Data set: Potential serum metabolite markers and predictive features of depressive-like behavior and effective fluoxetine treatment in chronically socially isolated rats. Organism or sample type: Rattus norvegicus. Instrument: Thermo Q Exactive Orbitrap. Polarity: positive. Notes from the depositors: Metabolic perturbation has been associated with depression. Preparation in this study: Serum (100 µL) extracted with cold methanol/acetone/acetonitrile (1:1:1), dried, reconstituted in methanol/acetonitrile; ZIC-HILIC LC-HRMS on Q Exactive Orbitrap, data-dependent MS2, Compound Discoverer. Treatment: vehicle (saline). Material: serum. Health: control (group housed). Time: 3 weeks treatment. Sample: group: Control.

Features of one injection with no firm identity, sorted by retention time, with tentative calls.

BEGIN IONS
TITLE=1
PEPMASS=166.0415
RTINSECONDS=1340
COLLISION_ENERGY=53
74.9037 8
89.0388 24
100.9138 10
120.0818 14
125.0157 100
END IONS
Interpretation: Composition C9H9ClN+; not identified further. This scan alone may not settle the call. Confidence 0.97.
Assigned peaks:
- 125.0157 C7H6Cl+
- 89.0388 C7H5+

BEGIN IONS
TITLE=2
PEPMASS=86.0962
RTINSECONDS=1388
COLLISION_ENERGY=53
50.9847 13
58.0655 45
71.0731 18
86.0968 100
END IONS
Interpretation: C5H12N+; most likely C5H11N as [M+H]+. No structure assigned. Confidence 0.70. The spectrum may be mixed.
Candidates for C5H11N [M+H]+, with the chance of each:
- 10% 2-ethyl-2-methylaziridine, CCC1(C)CN1
- 5% 2-ethyl-3-methylaziridine, CCC1NC1C
- 5% 1-propan-2-ylaziridine, CC(C)N1CC1
- 80% not listed
Assigned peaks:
- 86.0968 C5H12N+ precursor
- 58.0655 C3H8N+

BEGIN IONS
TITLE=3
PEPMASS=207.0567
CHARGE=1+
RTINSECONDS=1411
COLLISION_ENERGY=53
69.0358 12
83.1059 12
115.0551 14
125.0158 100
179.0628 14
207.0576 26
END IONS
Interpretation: Ion formula probably C12H12ClO+. Confidence 0.84.
Assigned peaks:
- 207.0576 C12H12ClO+ precursor
- 179.0628 C11H12Cl+
- 125.0158 C7H6Cl+
- 115.0551 C9H7+

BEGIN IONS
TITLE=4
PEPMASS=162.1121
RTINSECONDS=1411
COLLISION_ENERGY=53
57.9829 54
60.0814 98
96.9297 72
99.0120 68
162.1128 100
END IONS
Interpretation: Composition C7H16NO3+; not identified further.

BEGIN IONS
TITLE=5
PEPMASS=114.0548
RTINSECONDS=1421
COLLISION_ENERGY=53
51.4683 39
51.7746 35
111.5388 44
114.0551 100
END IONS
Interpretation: Ion formula probably C5H8NO2+. Another ion of the same compound would help confirm this. The spectrum may be mixed.

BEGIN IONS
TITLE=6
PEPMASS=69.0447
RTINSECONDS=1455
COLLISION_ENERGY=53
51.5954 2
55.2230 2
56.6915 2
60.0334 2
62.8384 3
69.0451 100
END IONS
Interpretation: Composition C3H5N2+; not identified further. May be an in-source fragment.

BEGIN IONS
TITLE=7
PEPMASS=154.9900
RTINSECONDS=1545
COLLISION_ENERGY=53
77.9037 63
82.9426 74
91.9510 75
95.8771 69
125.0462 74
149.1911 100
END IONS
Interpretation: Likely inorganic or metal-containing ion. Confidence 0.65.

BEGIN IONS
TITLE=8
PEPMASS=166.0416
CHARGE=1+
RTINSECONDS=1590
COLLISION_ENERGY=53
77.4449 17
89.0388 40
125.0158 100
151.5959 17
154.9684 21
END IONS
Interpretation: Composition C9H9ClN+; not identified further. This scan alone may not settle the call. Confidence 0.97.
Assigned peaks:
- 125.0158 C7H6Cl+
- 89.0388 C7H5+

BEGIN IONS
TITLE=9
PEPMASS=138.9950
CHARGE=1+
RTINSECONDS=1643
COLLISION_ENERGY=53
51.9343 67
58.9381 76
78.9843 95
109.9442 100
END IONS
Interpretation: Likely inorganic or metal-containing ion. Confidence 0.65.

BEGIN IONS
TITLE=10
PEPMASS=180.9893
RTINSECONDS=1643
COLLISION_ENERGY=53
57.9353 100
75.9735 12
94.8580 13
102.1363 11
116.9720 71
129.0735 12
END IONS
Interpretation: Likely inorganic or metal-containing ion. Confidence 0.65. The spectrum may be mixed.

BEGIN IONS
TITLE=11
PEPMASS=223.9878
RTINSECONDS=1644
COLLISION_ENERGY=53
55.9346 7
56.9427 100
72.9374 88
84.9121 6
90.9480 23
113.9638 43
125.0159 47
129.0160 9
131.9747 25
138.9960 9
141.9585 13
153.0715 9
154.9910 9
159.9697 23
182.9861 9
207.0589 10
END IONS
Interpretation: Reads as iron adduct ion (FeC7H8N2O3+). Confidence 0.89. The spectrum may be mixed.

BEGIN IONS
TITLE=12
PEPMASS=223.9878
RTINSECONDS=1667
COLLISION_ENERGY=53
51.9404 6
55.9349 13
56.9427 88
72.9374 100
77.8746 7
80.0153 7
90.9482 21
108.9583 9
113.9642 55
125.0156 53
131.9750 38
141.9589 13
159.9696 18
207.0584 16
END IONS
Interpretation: Reads as iron adduct ion (FeC7H8N2O3+). Confidence 0.89. The spectrum may be mixed.

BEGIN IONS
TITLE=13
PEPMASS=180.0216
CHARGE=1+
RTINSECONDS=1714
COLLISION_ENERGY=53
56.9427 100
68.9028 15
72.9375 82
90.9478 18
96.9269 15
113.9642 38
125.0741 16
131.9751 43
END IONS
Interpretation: Likely inorganic or metal-containing ion. Confidence 0.80.

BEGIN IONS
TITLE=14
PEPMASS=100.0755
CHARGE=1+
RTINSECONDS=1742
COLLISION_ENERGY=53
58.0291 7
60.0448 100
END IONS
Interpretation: Composition C5H10NO+; not identified further. Confidence 1.00.
Assigned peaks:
- 60.0448 C2H6NO+
- 58.0291 C2H4NO+

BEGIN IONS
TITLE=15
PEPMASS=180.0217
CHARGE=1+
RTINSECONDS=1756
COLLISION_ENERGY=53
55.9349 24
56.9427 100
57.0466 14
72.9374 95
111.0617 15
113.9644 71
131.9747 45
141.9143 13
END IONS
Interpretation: Likely inorganic or metal-containing ion. Confidence 0.80.

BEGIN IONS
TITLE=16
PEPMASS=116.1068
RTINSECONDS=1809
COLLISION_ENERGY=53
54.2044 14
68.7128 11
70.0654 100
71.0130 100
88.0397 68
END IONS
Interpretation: Composition C6H14NO+; not identified further. Some main peaks are unassigned, so the spectrum may be mixed. The spectrum may be mixed.
